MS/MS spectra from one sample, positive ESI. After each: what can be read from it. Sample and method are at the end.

{"id": "F1", "parentMz": 558.3185, "mass_to_charge": [86.0970, 104.1064, 124.9990, 184.0740, 185.0765, 522.2991, 540.3077, 541.3089], "intensity": [31, 191, 30, 999, 50, 49, 190, 51], "annotation": ["", "C5H14NO+", "", "C5H15NO4P+", "", "C28H45NO6P+ (loss of 2 H2O)", "C28H47NO7P+ (loss of H2O)", ""]}
Annotation: Tentatively the lipid LPC 20:5;O (C28H48NO8P, [M+H]+). Observed at 324 s.

{"id": "F2", "parentMz": 606.3174, "mass_to_charge": [86.0956, 104.1079, 146.9826, 184.0758, 208.0029, 379.1461, 423.2488, 424.2549, 437.1355, 529.2350, 545.2876, 547.2433, 548.2446, 549.2517, 604.3638, 606.3177], "intensity": [62, 340, 85, 365, 44, 47, 206, 76, 46, 51, 91, 999, 337, 95, 68, 111], "annotation": ["C5H12N+", "", "", "C12H10NO+", "", "", "", "", "C19H27NaO8P+ (loss of C11H23N)", "", "", "C27H41NaO8P+ (loss of C3H9N)", "", "", "", "C30H50NNaO8P+ precursor"]}
Annotation: Probably PC 22:5, C30H50NO8P, as [M+Na]+. This ion alone may not settle the call. Observed at 337 s.

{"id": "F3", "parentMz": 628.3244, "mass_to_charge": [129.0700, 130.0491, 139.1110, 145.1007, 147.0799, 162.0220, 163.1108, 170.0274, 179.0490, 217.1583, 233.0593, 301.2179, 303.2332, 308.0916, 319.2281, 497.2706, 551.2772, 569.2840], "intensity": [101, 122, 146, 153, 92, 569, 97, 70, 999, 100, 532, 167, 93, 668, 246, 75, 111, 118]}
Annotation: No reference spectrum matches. Formula candidates: C31H51NO10P+ (97% of fragment height). By mass alone: 145.1007 C11H13+, 130.0491 C5H8NO3+, 129.0700 C10H9+. Observed at 313 s.

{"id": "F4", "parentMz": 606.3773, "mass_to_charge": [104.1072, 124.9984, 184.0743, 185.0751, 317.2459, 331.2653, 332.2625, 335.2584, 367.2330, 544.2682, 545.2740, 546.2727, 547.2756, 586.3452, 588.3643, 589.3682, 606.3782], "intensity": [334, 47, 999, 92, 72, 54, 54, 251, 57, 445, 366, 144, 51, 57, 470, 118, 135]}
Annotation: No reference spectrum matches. Formula: undetermined. Precursor loses H2O to 588.3643. By mass alone: 104.1072 C5H14NO+. Possible markers: 104.1072 (choline). Observed at 322 s.

{"id": "F5", "parentMz": 566.3084, "mass_to_charge": [86.0953, 104.1065, 184.0737, 185.0778, 258.1122, 277.1815, 534.2823, 566.3095], "intensity": [43, 285, 999, 68, 31, 41, 51, 303], "annotation": ["C5H12N+", "C5H14NO+", "C5H15NO4P+", "", "", "", "C25H45NO9P+ (loss of CH4O)", "C26H49NO10P+ precursor"]}
Annotation: Tentative composition C26H49NO10P+. Observed at 309 s.

{"id": "F6", "parentMz": 600.3282, "mass_to_charge": [104.1058, 165.1253, 184.0741, 185.0777, 186.0797, 335.2585, 462.2248, 464.2856, 544.2681, 545.2715, 546.2642, 556.2266, 582.3215, 600.3311], "intensity": [165, 30, 999, 82, 32, 81, 68, 49, 867, 230, 34, 37, 53, 110], "annotation": ["", "", "C5H15NO4P+", "", "", "C21H35O3+", "C21H37NO8P+ (loss of C9H14O)", "", "C26H43NO9P+ (loss of C4H8)", "", "", "", "C30H49NO8P+ (loss of H2O)", "C30H51NO9P+ precursor"]}
Annotation: Tentative composition C30H51NO9P+. A better scan would help confirm this. Observed at 323 s.

{"id": "F7", "parentMz": 238.1446, "mass_to_charge": [108.0796, 109.0648, 119.0856, 121.0883, 136.1123, 137.0941, 148.0764, 149.0820, 150.1286, 178.1231, 179.1263, 238.1448], "intensity": [34, 115, 60, 56, 317, 59, 213, 55, 47, 999, 106, 68], "annotation": ["", "C7H9O+ (loss of C6H11NO2)", "C9H11+ (loss of C4H9NO3)", "", "C9H14N+ (loss of C4H6O3)", "", "C9H10NO+ (loss of C4H10O2)", "", "", "C11H16NO+ (loss of C2H4O2)", "", "C13H20NO3+ precursor"]}
Annotation: Likely formula C13H19NO3 ([M+H]+, ion C13H20NO3+). Observed at 330 s.

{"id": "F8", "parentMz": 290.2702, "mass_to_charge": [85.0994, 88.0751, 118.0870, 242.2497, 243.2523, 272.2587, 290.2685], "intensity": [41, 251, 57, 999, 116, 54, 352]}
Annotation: Tentative composition C16H36NO3+. Observed at 320 s.

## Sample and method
Organism: Kyphosus vaigiensis
Mass spectrometer: maXis
Preparation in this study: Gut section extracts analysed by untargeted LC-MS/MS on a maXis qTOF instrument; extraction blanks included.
Setting: wild-caught
Material: pyloric caeca
Treatment: wild diet
Dataset: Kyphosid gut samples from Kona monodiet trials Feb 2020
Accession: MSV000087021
